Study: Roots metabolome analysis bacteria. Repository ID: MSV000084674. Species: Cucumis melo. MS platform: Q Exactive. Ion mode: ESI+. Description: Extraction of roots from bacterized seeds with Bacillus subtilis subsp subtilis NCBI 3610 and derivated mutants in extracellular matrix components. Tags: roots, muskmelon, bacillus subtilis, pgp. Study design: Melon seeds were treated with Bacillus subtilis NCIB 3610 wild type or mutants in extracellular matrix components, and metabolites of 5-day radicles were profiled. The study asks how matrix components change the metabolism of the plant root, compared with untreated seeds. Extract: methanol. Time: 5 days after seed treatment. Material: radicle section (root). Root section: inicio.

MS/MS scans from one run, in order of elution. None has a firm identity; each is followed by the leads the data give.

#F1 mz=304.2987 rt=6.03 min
304.2989 = 100% "C21H38N+ precursor"; 91.0541 = 51% "C7H7+"; 212.2370 = 27% "C14H30N+ loss of C7H8"; 136.1118 = 2%; 212.7818 = 1%; 232.9704 = 1%; 188.8685 = 1%
ID: C21H38N+; most likely C21H38N as [M]+. No structure assigned.
Possible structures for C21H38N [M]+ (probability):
- 0.30 Benzododecinium, CCCCCCCCCCCC[N+](C)(C)Cc1ccccc1
- 0.05 benzyl-dodecan-2-yl-dimethylazanium, CCCCCCCCCCC(C)[N+](C)(C)Cc1ccccc1
- 0.65 something else

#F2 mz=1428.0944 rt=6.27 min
262.2523 = 100% "C18H32N+"; 534.4866 = 18%; 516.4746 = 18%; 696.5368 = 12%; 280.2630 = 7% "C18H34NO+"; 119.0853 = 4%; 250.2525 = 4%; 91.9092 = 4%; 245.2240 = 3%; 121.1010 = 3%; 93.0700 = 3%; 518.4913 = 2%; 272.2574 = 2%; 1089.2603 = 2%
ID: A weak lead: HexCer 34:2;O3, C40H75NO9, [2M+H]+. This ion alone may not settle the call.

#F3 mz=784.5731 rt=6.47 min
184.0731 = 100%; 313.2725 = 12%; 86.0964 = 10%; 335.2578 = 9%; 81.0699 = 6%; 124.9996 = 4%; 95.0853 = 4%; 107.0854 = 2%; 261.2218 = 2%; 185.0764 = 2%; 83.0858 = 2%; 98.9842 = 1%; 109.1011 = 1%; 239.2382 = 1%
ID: Low-mass fragments fit 86.0964 C5H12N+, 81.0699 C6H9+.

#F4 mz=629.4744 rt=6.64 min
629.4735 = 100% "C37H66NaO6+ precursor"; 317.2087 = 18% "C18H30NaO3+"; 373.2331 = 10% "C21H34NaO4+"; 479.3763 = 4%; 233.1499 = 4% "C13H22NaO2+"; 337.7227 = 3%; 95.9086 = 3%; 141.1428 = 3%; 85.1009 = 2% "C6H13+"
ID: Ion formula probably C37H66NaO6+.

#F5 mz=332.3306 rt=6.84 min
332.3304 = 100% "C23H42N+ precursor"; 91.0541 = 44% "C7H7+"; 240.2681 = 24% "C16H34N+ loss of C7H8"; 136.1116 = 2%
ID: Likely Benzyl-dimethyl-tetradecylammonium, CCCCCCCCCCCCCC[N+](C)(C)Cc1ccccc1 or a close isomer (C23H42N, [M]+).
Possible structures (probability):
- 0.71 Benzyl-dimethyl-tetradecylammonium, CCCCCCCCCCCCCC[N+](C)(C)Cc1ccccc1 as [M]+
- 0.04 Piptamine(antibiotic), CCCCCCCCCCCCCCCN(C)Cc1ccccc1 as [M+H]+
- 0.03 N-benzylhexadecan-1-amine, CCCCCCCCCCCCCCCCNCc1ccccc1 as [M+H]+
- 0.22 something else

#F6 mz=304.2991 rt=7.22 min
304.2989 = 100% "C21H38N+ precursor"; 91.0541 = 46% "C7H7+"; 212.2370 = 25% "C14H30N+ loss of C7H8"; 136.1115 = 1%; 171.8536 = 1%; 75.9156 = 1%; 116.8372 = 1%; 120.8805 = 1%
ID: C21H38N+; most likely C21H38N as [M]+. No structure assigned. Likely class: Benzene and substituted derivatives.
Possible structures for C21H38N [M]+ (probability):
- 0.30 Benzododecinium, CCCCCCCCCCCC[N+](C)(C)Cc1ccccc1
- 0.05 benzyl-dodecan-2-yl-dimethylazanium, CCCCCCCCCCC(C)[N+](C)(C)Cc1ccccc1
- 0.65 something else

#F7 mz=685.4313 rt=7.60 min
685.4338 = 100% "C42H63NaO4P+ precursor"; 573.4871 = 74%; 95.0855 = 33% "C7H11+"; 81.0699 = 28% "C6H9+"; 109.1010 = 11% "C8H13+"; 313.2729 = 11%; 169.0252 = 10%; 93.0698 = 10% "C7H9+"; 121.1010 = 9% "C9H13+"; 135.1165 = 7% "C10H15+"; 105.0702 = 7% "C8H9+"; 107.0851 = 6% "C8H11+"; 112.9996 = 6%; 83.0854 = 5% "C6H11+"
ID: Ion formula probably C42H63NaO4P+. This ion alone may not settle the call.

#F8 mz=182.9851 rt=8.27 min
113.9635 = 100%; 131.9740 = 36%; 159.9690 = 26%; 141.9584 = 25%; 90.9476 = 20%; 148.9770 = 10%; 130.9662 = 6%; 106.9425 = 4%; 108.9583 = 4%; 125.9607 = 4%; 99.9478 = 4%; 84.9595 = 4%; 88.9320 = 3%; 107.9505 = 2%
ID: Likely inorganic or metal-containing ion.
